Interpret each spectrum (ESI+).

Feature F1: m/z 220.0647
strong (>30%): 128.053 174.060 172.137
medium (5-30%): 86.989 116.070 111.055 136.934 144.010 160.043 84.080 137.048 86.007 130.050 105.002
Ion C8H14NO4S+, likely [M+H]+ of C8H13NO4S; structure open. Class: Carboxylic acids and derivatives. Eluted at 1.0 min.
Assigned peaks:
  86.007 C3H4NS+
  86.989 C3H3OS+
  116.070 C5H10NO2+
  128.053 C6H10NS+ loss of C2H4O4
  130.050 C5H8NO3+ loss of C3H6OS
  137.048 C7H7NO2+•
  144.010 C5H6NO2S+ loss of C3H8O2
  160.043 C6H10NO2S+ loss of C2H4O2

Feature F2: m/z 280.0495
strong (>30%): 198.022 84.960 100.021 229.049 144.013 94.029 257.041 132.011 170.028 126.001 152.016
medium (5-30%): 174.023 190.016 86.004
Tentative composition C9H14NO7S+. A better scan would help confirm this. Eluted at 1.0 min.

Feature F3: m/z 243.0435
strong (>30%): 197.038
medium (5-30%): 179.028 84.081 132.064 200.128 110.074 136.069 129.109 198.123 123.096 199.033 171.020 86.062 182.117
Ion C9H11N2O4S+, likely [M+H]+ of C9H10N2O4S; structure open. Eluted at 1.0 min.
Assigned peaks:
  179.028 C8H7N2OS+ loss of CH2O2 + H2O
  197.038 C8H9N2O2S+ loss of CH2O2

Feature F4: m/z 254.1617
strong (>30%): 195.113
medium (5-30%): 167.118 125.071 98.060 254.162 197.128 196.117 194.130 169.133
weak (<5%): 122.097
[M+H]+ of C11H19N5O2; a weak lead is Verpacamide A, NC(N)=NCCCC1NC(=O)C2CCCN2C1=O or something close to it. Class: Carboxylic acids and derivatives. Eluted at 1.0 min.
Possible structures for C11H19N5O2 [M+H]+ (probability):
  Verpacamide A, NC(N)=NCCCC1NC(=O)C2CCCN2C1=O (0.57)
  none of these (0.43)
Assigned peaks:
  98.060 C5H8NO+
  125.071 C6H9N2O+
  167.118 C9H15N2O+ loss of C2H5N3O
  169.133 C9H17N2O+ loss of C2H3N3O
  194.130 C10H16N3O+ loss of CH4N2O
  195.113 C10H15N2O2+ loss of CH5N3
  197.128 C10H17N2O2+ loss of CH3N3
  254.162 C11H20N5O2+ (precursor)

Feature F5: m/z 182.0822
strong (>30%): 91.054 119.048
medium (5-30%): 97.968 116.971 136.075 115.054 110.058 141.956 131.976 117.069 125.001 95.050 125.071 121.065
Composition C9H12NO3+; not identified further. A better scan would help confirm this. Eluted at 1.1 min.

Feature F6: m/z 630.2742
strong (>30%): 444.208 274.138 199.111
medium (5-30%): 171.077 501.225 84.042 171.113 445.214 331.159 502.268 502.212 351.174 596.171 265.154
Ion C25H40N7O12+, likely [M+H]+ of C25H39N7O12; structure open. A better scan would help confirm this. Eluted at 1.1 min.
Possible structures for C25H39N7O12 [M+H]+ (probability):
  CC(O)C(NC(=O)C1CCCN1C(=O)CNC(=O)C1CC(O)CN1C(=O)C(CCC(=O)O)NC(=O)CN)C(=O)NCC(=O)O (in silico) (0.12)
  none of these (0.88)
Assigned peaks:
  171.077 C7H11N2O3+
  171.113 C8H15N2O2+
  199.111 C14H15O+
  265.154 C14H21N2O3+
  274.138 C9H18N6O4+•
  331.159 C12H27O10+
  502.212 C15H32N7O12+

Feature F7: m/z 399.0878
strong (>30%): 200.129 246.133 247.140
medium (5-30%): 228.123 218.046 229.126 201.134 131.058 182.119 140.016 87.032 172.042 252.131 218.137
No annotation. Eluted at 1.1 min.

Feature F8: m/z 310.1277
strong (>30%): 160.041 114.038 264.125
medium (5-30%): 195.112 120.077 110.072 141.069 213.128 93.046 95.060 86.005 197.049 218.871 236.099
Tentative composition C15H20NO6+. A better scan would help confirm this. Eluted at 1.2 min.

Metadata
Organism: Clostridiales bacterium oral taxon 876
MS platform: maXis
This injection: method: polar C18 reverse phase, positive ESI, maXis Q-ToF; time: 72 h anaerobic incubation; strain: Clostridiales sp. F0540; medium: fecal culture medium with bile salts; material: bacterial culture; extract: methanol
Project: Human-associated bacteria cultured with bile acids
